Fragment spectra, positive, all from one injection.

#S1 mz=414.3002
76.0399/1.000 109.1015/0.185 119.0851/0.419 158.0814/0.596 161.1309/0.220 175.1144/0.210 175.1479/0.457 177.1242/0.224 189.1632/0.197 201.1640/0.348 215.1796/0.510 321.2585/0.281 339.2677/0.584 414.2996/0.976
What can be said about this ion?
[M+H-2H2O]+ of C26H43NO5, probably Glycoursodeoxycholic acid, CC(CCC(=O)NCC(=O)O)C1CCC2C3C(O)CC4CC(O)CCC4(C)C3CCC12C. Likely class: Steroids and steroid derivatives.
Ranked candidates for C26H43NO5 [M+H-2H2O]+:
  Glycoursodeoxycholic acid, CC(CCC(=O)NCC(=O)O)C1CCC2C3C(O)CC4CC(O)CCC4(C)C3CCC12C 0.80
  Glycohyodeoxycholic acid, CC(CCC(=O)NCC(=O)O)C1CCC2C3CC(O)C4CC(O)CCC4(C)C3CCC12C 0.05
  none of these 0.15
Fragment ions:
  76.0399: C2H6NO2+
  109.1015: C8H13+
  119.0851: C9H11+
  158.0814: C7H12NO3+
  175.1479: C13H19+
  189.1632: C14H21+
  201.1640: C15H21+
  215.1796: C16H23+
  339.2677: C24H35O+
  414.2996: C26H40NO3+ (precursor)

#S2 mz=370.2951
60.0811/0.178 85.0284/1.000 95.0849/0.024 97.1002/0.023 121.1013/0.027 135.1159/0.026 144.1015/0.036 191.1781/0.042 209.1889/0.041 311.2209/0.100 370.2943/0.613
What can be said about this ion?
C21H40NO4+; most likely C21H40NO4 as [M]+. No structure assigned. Likely class: Fatty Acyls.
Fragment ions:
  60.0811: C3H10N+
  85.0284: C4H5O2+
  191.1781: C14H23+
  209.1889: C14H25O+
  311.2209: C18H31O4+
  370.2943: C21H40NO4+ (precursor)

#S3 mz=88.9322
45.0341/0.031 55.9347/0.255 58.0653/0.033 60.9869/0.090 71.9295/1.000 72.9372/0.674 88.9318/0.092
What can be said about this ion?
Likely inorganic or metal-containing ion.

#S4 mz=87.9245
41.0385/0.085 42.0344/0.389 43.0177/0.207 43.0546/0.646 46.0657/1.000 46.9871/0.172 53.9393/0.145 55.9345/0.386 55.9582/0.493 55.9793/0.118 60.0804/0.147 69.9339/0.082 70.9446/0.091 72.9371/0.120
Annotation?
No confident match or formula.

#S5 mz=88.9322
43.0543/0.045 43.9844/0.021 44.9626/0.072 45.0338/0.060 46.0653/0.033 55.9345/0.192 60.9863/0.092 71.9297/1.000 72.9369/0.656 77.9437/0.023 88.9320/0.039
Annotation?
Likely inorganic or metal-containing ion.

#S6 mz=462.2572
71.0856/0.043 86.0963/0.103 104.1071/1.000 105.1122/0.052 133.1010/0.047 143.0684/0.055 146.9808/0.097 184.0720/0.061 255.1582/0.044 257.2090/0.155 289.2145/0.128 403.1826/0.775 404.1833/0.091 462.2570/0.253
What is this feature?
Mass differences fit C3H9N to 403.1826. Small ions: 104.1071 C5H14NO+, 86.0963 C5H12N+. Often a marker: 104.1071 (choline); isomers are possible.

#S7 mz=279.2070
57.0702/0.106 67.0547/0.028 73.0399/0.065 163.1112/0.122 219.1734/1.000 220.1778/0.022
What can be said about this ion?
C16H27N2O2+; most likely C16H26N2O2 as [M+H]+. No structure assigned. Likely class: Benzene and substituted derivatives.
Ranked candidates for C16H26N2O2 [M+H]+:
  CN(Cc1cc(C(C)(C)C)c(O)c(C(C)(C)C)c1)N=O (in silico) 0.14
  (3,5-ditert-butyl-4-hydroxyphenyl)methylurea, CC(C)(C)c1cc(CNC(N)=O)cc(C(C)(C)C)c1O 0.11
  none of these 0.75
Fragment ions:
  57.0702: C4H9+
  73.0399: C2H5N2O+
  163.1112: C11H15O+
  219.1734: C15H23O+

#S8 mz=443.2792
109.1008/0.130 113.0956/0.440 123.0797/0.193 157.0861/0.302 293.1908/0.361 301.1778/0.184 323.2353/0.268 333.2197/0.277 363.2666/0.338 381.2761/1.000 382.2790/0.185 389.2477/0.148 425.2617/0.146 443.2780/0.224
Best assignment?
Best ion formula, uncertain: C27H39O5+.
Fragment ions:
  109.1008: C8H13+
  113.0956: C7H13O+
  123.0797: C8H11O+
  157.0861: C8H13O3+
  301.1778: C19H25O3+
  323.2353: C23H31O+
  333.2197: C24H29O+
  363.2666: C26H35O+
  389.2477: C27H33O2+
  443.2780: C27H39O5+ (precursor)

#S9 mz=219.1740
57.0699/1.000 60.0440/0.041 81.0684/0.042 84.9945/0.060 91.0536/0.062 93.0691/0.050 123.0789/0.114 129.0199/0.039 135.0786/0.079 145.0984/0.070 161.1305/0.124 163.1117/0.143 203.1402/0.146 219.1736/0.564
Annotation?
Best ion formula, uncertain: C15H23O+. The call may need more than this one scan.
Ranked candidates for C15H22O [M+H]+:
  C=C1C=C(C(C)(C)C)C(=O)C(C(C)(C)C)=C1 0.13
  3,5-Di-tert-butylbenzaldehyde, CC(C)(C)c1cc(C=O)cc(C(C)(C)C)c1 0.04
  none of these 0.83
Fragment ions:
  57.0699: C4H9+
  91.0536: C7H7+
  93.0691: C7H9+
  163.1117: C11H15O+
  219.1736: C15H23O+ (precursor)

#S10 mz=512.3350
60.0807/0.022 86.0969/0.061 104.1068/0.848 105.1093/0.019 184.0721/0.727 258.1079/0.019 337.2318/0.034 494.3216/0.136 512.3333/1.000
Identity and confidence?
Tentatively the lipid LPC 16:0;O (C24H50NO8P, [M+H]+).
Fragment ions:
  86.0969: C5H12N+
  104.1068: C5H14NO+
  184.0721: C5H15NO4P+
  494.3216: C24H49NO7P+
  512.3333: C24H51NO8P+ (precursor)

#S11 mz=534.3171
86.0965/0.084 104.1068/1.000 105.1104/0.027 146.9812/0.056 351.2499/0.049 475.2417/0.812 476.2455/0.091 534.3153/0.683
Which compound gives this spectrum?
Tentatively the lipid LPC 16:0;O (C24H50NO8P, [M+Na]+).
Fragment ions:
  86.0965: C5H12N+
  104.1068: C5H14NO+
  146.9812: C2H5NaO4P+
  351.2499: C19H36NaO4+
  475.2417: C21H41NaO8P+
  534.3153: C24H50NNaO8P+ (precursor)

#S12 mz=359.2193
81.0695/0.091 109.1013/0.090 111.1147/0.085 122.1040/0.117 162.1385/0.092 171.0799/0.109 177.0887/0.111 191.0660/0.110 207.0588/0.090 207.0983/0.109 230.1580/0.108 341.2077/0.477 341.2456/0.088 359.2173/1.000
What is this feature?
Ion formula C20H32NaO4+; adduct and structure open.

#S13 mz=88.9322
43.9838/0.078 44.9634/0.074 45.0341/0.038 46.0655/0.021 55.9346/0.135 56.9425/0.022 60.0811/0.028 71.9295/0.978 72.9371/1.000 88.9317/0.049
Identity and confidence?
Likely inorganic or metal-containing ion.

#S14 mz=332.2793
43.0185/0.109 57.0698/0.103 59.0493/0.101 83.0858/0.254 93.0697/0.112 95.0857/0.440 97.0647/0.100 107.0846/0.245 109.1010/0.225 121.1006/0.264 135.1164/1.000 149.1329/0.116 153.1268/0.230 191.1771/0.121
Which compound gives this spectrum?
C18H38NO4+; most likely C18H34O4 as [M+NH4]+. No structure assigned.
Ranked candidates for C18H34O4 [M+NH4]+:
  CC(C)CC(C)(C#CC(C)(CC(C)C)OCCO)OCCO 0.29
  none of these 0.71
Fragment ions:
  43.0185: C2H3O+
  57.0698: C4H9+
  59.0493: C3H7O+
  83.0858: C6H11+
  93.0697: C7H9+
  95.0857: C7H11+
  97.0647: C6H9O+
  107.0846: C8H11+
  109.1010: C8H13+
  121.1006: C9H13+
  135.1164: C10H15+
  149.1329: C11H17+
  153.1268: C10H17O+

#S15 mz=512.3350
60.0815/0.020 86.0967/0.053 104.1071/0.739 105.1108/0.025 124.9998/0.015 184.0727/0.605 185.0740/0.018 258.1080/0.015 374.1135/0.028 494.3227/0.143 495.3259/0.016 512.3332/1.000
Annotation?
Tentatively the lipid LPC 16:0;O (C24H50NO8P, [M+H]+).
Fragment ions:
  86.0967: C5H12N+
  104.1071: C5H14NO+
  184.0727: C5H15NO4P+
  494.3227: C24H49NO7P+
  512.3332: C24H51NO8P+ (precursor)

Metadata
Species: Homo sapiens
MS platform: 6545 Q-TOF LC/MS
Dataset: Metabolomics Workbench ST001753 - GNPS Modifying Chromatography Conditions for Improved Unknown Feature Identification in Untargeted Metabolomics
